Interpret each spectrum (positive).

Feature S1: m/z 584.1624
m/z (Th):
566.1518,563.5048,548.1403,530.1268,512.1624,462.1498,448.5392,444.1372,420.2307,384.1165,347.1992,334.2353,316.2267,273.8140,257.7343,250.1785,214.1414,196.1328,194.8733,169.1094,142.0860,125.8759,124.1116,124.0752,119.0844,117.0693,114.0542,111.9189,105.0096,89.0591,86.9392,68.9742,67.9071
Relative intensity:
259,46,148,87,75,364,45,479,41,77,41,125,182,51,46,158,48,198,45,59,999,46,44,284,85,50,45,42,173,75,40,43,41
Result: Losses from the precursor: H2O to 566.1518, 2 H2O to 548.1403. Small ions: 142.0860 C7H12NO2+, 124.0752 C7H10NO+, 117.0693 C9H9+, 89.0591 C4H9O2+. Observed at 9.9 min.

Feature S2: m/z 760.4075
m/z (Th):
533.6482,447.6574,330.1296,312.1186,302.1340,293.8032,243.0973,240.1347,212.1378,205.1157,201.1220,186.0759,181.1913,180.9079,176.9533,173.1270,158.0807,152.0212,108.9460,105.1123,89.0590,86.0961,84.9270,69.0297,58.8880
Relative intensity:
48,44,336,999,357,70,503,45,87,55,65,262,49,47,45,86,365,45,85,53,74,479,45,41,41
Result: Ion formula probably C33H58N7O13+. Confidence 0.77. Observed at 10.4 min.
Peak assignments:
  302.1340 C12H20N3O6+
  201.1220 C9H17N2O3+
  186.0759 C8H12NO4+
  158.0807 C7H12NO3+
  89.0590 C4H9O2+
  86.0961 C5H12N+

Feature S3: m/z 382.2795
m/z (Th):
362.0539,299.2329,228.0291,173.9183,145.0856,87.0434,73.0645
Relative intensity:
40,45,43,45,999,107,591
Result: Ion C18H40NO7+, likely [M+NH4]+ of C18H36O7; structure open. Confidence 0.80. Observed at 10.8 min.
Peak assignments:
  145.0856 C7H13O3+
  87.0434 C4H7O2+
  73.0645 C4H9O+

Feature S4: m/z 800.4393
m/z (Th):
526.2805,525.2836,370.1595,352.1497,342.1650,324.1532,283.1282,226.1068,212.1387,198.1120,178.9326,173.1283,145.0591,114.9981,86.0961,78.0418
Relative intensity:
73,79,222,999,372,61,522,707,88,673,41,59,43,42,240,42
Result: Small ions: 173.1283 C8H17N2O2+, 86.0961 C5H12N+. Observed at 10.9 min.

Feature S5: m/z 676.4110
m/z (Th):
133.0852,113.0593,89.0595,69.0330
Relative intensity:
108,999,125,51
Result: Tentatively C=C(C)C(=O)OCCOCCOCCOCCOCCOCCOCCOCCOCCOCCOCCOCCOCCO (C30H58O15, [M+NH4]+). Confidence 0.60. Observed at 10.7 min.
Peak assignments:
  133.0852 C6H13O3+
  113.0593 C6H9O2+
  89.0595 C4H9O2+
  69.0330 C4H5O+
Possible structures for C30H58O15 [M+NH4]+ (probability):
  C=C(C)C(=O)OCCOCCOCCOCCOCCOCCOCCOCCOCCOCCOCCOCCOCCO, p=0.60
  other, p=0.40

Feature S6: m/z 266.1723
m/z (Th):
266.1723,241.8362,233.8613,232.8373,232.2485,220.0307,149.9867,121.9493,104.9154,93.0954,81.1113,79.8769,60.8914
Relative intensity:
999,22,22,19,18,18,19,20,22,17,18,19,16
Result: Ion formula C13H25NNaO3+; adduct and structure open. Another ion of the same compound would help confirm this. Observed at 11.8 min.

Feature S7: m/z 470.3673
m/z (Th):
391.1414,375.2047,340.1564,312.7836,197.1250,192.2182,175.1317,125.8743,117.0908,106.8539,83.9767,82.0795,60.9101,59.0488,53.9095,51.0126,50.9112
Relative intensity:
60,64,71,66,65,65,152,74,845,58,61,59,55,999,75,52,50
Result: Ion C23H52NO8+, likely [M+NH4]+ of C23H48O8; structure open. Likely class: Organooxygen compounds. This scan alone may not settle the call. Confidence 0.89. Observed at 11.5 min.
Peak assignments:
  175.1317 C9H19O3+
  117.0908 C6H13O2+
  59.0488 C3H7O+
Possible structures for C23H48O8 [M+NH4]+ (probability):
  CCOC(C)COC(C)COC(C)COC(C)COC(C)COC(C)COC(C)CO, p=0.19
  CCOCC(C)OCC(C)OCC(C)OCC(C)OCC(C)OCC(C)OCC(C)O, p=0.12
  other, p=0.69

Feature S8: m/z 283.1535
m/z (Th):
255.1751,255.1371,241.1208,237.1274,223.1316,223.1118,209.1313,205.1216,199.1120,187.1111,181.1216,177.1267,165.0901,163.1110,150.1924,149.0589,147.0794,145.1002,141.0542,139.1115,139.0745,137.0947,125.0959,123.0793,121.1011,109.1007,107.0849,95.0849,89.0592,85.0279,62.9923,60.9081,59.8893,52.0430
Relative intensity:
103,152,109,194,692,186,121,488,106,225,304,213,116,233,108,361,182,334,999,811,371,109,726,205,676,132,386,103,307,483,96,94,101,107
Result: Ion C15H23O5+, likely [M+H]+ of C15H22O5; structure open. Confidence 0.84. Observed at 12.1 min.
Peak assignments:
  223.1316 C13H19O3+ (loss of C2H4O2)
  205.1216 C13H17O2+ (loss of C2H6O3)
  199.1120 C14H15O+ (loss of CH8O4)
  187.1111 C13H15O+ (loss of C2H8O4)
  181.1216 C11H17O2+
  177.1267 C12H17O+
  165.0901 C10H13O2+
  163.1110 C11H15O+
  149.0589 C9H9O2+
  147.0794 C10H11O+
  145.1002 C11H13+
  141.0542 C7H9O3+
  139.1115 C9H15O+
  139.0745 C8H11O2+
  125.0959 C8H13O+
  123.0793 C8H11O+
  121.1011 C9H13+
  109.1007 C8H13+
  107.0849 C8H11+
  95.0849 C7H11+
  89.0592 C4H9O2+
  85.0279 C4H5O2+

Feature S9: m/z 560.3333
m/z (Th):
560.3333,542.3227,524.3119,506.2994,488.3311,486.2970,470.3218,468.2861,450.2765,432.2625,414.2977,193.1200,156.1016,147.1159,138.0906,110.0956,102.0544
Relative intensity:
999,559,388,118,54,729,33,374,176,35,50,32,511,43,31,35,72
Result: Losses from the precursor: H2O to 542.3227, 2 H2O to 524.3119. Small ions: 156.1016 C8H14NO2+, 147.1159 C11H15+, 102.0544 C4H8NO2+. Tentative formulas, best first: C30H46N3O7+ 0.23. Observed at 11.6 min.

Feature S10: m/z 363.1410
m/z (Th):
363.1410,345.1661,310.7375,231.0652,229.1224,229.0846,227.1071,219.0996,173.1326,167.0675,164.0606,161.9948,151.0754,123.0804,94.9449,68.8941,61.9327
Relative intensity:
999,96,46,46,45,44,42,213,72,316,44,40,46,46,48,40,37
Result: Ion formula probably C17H24NaO7+. Confidence 0.54. Observed at 10.9 min.
Peak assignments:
  363.1410 C17H24NaO7+ precursor
  229.1224 C15H17O2+
  229.0846 C14H13O3+
  219.0996 C11H16NaO3+
  173.1326 C13H17+
  167.0675 C7H12NaO3+
  151.0754 C9H11O2+
  123.0804 C8H11O+
Possible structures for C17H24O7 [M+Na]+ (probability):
  C=C(C)C(=O)OCC(=O)OC12CC3(O)CC(O)(CC(O)(C3)C1C)C2, p=0.18
  other, p=0.82

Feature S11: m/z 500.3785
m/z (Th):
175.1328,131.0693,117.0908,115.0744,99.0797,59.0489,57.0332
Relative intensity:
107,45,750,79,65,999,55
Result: Likely PPG (8), CC(O)COC(C)COC(C)COC(C)COC(C)COC(C)COC(C)COC(C)CO (C24H50O9, [M+NH4]+). Confidence 0.71. Observed at 12.8 min.
Peak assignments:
  175.1328 C9H19O3+
  131.0693 C6H11O3+
  117.0908 C6H13O2+
  115.0744 C6H11O2+
  99.0797 C6H11O+
  59.0489 C3H7O+
  57.0332 C3H5O+
Possible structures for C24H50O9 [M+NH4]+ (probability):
  PPG (8), CC(O)COC(C)COC(C)COC(C)COC(C)COC(C)COC(C)COC(C)CO, p=0.71
  CC(O)COC(C)COC(C)COC(C)COCC(C)OCC(C)OCC(C)OCC(C)O, p=0.06
  other, p=0.23

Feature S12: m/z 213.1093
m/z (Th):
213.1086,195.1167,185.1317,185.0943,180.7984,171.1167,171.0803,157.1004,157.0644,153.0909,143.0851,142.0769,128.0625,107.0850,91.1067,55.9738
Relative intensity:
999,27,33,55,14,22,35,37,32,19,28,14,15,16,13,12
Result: Ion formula C9H18NaO4+; adduct and structure open. Another ion of the same compound would help confirm this. Observed at 10.2 min.

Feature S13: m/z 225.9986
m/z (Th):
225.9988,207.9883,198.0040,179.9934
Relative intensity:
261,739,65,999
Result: Likely 2-(1,3-benzothiazol-2-ylsulfanyl)acetic acid, O=C(O)CSc1nc2ccccc2s1 (C9H7NO2S2, [M+H]+). Confidence 0.79. Observed at 10.7 min.
Peak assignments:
  225.9988 C9H8NO2S2+ precursor
  207.9883 C9H6NOS2+ (loss of H2O)
  198.0040 C8H8NOS2+ (loss of CO)
  179.9934 C8H6NS2+ (loss of CH2O2)
Possible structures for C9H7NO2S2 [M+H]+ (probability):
  2-(1,3-benzothiazol-2-ylsulfanyl)acetic acid, O=C(O)CSc1nc2ccccc2s1, p=0.79
  other, p=0.21

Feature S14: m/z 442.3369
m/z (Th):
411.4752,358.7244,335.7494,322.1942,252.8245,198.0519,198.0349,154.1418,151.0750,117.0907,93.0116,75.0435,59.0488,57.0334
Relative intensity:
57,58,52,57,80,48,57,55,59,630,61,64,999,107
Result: Tentatively PPG (7), CC(O)COC(C)COC(C)COC(C)COC(C)COC(C)COC(C)CO (C21H44O8, [M+NH4]+). Likely class: Organooxygen compounds. Confidence 0.61. Observed at 11.6 min.
Peak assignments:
  151.0750 C9H11O2+
  117.0907 C6H13O2+
  75.0435 C3H7O2+
  59.0488 C3H7O+
  57.0334 C3H5O+
Possible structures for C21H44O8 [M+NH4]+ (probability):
  PPG (7), CC(O)COC(C)COC(C)COC(C)COC(C)COC(C)COC(C)CO, p=0.61
  other, p=0.39

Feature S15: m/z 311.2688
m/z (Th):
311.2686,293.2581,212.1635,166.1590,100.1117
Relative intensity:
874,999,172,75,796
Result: Tentatively 1,8-diazacycloicosane-9,20-dione, O=C1CCCCCCCCCCC(=O)NCCCCCCN1 (C18H34N2O2, [M+H]+). Confidence 0.52. Observed at 11.4 min.
Peak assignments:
  311.2686 C18H35N2O2+ precursor
  293.2581 C18H33N2O+ (loss of H2O)
  212.1635 C12H22NO2+ (loss of C6H13N)
  166.1590 C11H20N+
  100.1117 C6H14N+
Possible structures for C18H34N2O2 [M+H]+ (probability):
  1,8-diazacycloicosane-9,20-dione, O=C1CCCCCCCCCCC(=O)NCCCCCCN1, p=0.52
  other, p=0.48

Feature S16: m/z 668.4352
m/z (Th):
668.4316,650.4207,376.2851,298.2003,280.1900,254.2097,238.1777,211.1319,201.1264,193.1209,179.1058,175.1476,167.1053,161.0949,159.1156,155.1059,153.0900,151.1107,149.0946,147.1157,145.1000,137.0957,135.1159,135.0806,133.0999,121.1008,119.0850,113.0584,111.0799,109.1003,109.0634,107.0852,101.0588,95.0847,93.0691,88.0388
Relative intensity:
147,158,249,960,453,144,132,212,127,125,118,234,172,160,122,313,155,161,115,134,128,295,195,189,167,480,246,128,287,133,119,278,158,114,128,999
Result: Ion formula probably C36H62NO10+. Confidence 0.85. Observed at 12.4 min.
Peak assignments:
  668.4316 C36H62NO10+ precursor
  376.2851 C23H38NO3+
  298.2003 C16H28NO4+
  280.1900 C16H26NO3+
  211.1319 C12H19O3+
  201.1264 C14H17O+
  193.1209 C12H17O2+
  179.1058 C11H15O2+
  175.1476 C13H19+
  167.1053 C10H15O2+
  161.0949 C11H13O+
  159.1156 C12H15+
  155.1059 C9H15O2+
  153.0900 C9H13O2+
  151.1107 C10H15O+
  147.1157 C11H15+
  145.1000 C11H13+
  137.0957 C9H13O+
  135.1159 C10H15+
  135.0806 C9H11O+
  133.0999 C10H13+
  121.1008 C9H13+
  119.0850 C9H11+
  111.0799 C7H11O+
  109.1003 C8H13+
  107.0852 C8H11+
  101.0588 C5H9O2+
  95.0847 C7H11+
  93.0691 C7H9+
  88.0388 C3H6NO2+

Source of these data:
Source given for the study: environmental samples
Acquired on: Q Exactive
Preparation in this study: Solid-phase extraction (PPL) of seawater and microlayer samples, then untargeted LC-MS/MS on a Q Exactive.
Sample: setting: seaspray mesocosm; material: sea surface microlayer; extract: solid-phase extraction (PPL)
Title: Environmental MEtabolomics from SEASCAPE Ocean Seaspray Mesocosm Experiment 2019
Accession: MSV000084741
